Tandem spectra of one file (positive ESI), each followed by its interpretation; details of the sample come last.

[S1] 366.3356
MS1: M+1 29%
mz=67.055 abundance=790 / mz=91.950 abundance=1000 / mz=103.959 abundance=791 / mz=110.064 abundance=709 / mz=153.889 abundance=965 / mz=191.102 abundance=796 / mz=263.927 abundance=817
Tentative composition C23H44NO2+. This scan alone may not settle the call. Much of the strong signal is not assigned to this ion. RT 0.6 min. Energy setting: 53.

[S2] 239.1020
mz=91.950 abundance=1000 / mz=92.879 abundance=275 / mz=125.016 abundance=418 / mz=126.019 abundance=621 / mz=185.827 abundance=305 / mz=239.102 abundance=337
Tentative composition C11H15N2O4+. Much of the strong signal is not assigned to this ion. RT 0.6 min. Energy setting: 53.

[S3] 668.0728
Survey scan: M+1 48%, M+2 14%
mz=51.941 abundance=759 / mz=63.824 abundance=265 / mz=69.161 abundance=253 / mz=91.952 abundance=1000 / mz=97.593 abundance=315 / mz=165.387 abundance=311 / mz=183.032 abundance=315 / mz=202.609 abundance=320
Likely inorganic or metal-containing ion. This scan alone may not settle the call. RT 0.6 min. Energy setting: 53.

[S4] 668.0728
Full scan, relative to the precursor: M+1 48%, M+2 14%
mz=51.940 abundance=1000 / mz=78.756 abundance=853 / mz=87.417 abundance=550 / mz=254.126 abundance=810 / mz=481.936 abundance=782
Likely inorganic or metal-containing ion. This scan alone may not settle the call. RT 0.7 min. Energy setting: 53.

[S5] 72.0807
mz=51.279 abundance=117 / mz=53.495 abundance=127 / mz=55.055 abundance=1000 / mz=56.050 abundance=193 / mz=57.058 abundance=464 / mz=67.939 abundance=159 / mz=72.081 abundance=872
C4H10N+; most likely C4H9N as [M+H]+. No structure assigned. RT 0.7 min. Energy setting: 53.
Peak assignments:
- 55.055 C4H7+ (NH3 lost)
- 56.050 C3H6N+ (CH4 lost)
- 72.081 precursor

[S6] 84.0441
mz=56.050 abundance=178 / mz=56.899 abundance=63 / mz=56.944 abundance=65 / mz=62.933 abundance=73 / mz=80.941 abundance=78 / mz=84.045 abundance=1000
C4H6NO+; most likely C4H5NO as [M+H]+. No structure assigned. The spectrum may be mixed. RT 0.7 min. Energy setting: 53.

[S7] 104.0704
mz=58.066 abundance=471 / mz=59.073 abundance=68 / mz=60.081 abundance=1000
C4H10NO2+; most likely C4H9NO2 as [M+H]+. No structure assigned. The spectrum may be mixed. RT 0.7 min. Energy setting: 53.
Peak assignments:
- 58.066 C3H8N+ (CH2O2 lost)
- 60.081 C3H10N+ (CO2 lost)

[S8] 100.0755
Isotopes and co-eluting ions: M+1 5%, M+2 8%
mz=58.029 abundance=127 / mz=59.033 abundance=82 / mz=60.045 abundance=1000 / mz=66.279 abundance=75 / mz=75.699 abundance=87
Composition C5H10NO+; not identified further. RT 0.7 min. Energy setting: 53.
Peak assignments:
- 58.029 C2H4NO+ (C3H6 lost)
- 60.045 C2H6NO+ (C3H4 lost)

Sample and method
Sample origin: Rattus norvegicus
Instrument: Thermo Q Exactive Orbitrap
Health: control (group housed)
Time: 3 weeks treatment
Material: serum
Dose: 15 mg/kg/day
Treatment: fluoxetine
Sample metadata: group: Control
Project: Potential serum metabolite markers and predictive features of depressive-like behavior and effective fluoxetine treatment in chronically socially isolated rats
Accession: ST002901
